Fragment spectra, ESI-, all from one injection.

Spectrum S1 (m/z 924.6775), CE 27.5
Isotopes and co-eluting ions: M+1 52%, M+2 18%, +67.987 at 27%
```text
m=91.9776 i=378
m=112.9872 i=999 C4HO4-
m=233.2916 i=122
m=657.5264 i=149
```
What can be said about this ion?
Probably HexCer 42:1;O2, C48H93NO8, as [M+CF3COO]-. This ion alone may not settle the call. Confidence 0.80. Observed at 1015 s.

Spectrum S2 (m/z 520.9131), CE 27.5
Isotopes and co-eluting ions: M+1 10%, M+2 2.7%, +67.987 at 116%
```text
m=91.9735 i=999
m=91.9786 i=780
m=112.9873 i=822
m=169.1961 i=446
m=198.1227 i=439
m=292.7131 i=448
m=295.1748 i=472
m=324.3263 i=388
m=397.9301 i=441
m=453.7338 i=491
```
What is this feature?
Reads as inorganic or metal-containing ion. Confidence 0.65. Observed at 1032 s.

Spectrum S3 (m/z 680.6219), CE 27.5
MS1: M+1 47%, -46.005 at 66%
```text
m=91.9753 i=529
m=231.1227 i=199 C11H19O5-
m=263.2385 i=358 C18H31O-
m=352.3584 i=231 C23H46NO-
m=378.3724 i=433 C25H48NO-
m=427.2908 i=182
m=536.1430 i=210
m=604.6052 i=303 C40H78NO2-
m=632.4935 i=215
m=634.6155 i=999 C41H80NO3-
```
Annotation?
The ion is C42H82NO5-. Class: Sphingolipids. A better scan would help confirm this. Confidence 0.93. Observed at 1041 s.

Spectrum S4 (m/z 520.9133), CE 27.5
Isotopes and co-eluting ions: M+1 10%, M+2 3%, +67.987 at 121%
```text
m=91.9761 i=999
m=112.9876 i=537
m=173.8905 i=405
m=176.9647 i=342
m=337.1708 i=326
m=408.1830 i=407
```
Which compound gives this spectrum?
Reads as inorganic or metal-containing ion. Confidence 0.65. Observed at 1053 s.

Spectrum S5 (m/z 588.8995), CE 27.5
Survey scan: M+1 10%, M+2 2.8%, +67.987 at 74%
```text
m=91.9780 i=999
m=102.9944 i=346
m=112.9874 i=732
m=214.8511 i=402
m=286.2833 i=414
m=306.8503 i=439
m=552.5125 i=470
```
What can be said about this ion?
Reads as inorganic or metal-containing ion. Confidence 0.65. Observed at 1077 s.

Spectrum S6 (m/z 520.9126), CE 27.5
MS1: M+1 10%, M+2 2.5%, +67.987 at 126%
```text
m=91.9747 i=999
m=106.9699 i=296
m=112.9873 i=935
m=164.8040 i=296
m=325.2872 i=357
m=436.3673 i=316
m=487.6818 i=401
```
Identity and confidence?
Reads as inorganic or metal-containing ion. Confidence 0.80. Observed at 1096 s.

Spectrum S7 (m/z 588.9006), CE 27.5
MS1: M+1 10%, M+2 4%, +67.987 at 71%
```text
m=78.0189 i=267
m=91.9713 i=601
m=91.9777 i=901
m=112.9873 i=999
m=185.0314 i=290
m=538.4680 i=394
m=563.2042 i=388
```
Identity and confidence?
Reads as inorganic or metal-containing ion. Confidence 0.80. Observed at 1098 s.

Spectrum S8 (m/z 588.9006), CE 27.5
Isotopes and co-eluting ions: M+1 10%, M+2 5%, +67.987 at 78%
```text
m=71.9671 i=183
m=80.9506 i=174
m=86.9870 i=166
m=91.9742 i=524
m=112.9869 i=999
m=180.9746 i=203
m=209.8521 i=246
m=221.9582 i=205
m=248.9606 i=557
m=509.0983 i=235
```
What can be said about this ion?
Reads as inorganic or metal-containing ion. Confidence 0.80. Observed at 1118 s.

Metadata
Mass spectrometer: Thermo Q Exactive Orbitrap
Run type: pooled QC
This injection: chromatography: Reversed phase; Thermo Acclaim C30 (150 x 2.1mm,3um); material: Blood (plasma)
Study: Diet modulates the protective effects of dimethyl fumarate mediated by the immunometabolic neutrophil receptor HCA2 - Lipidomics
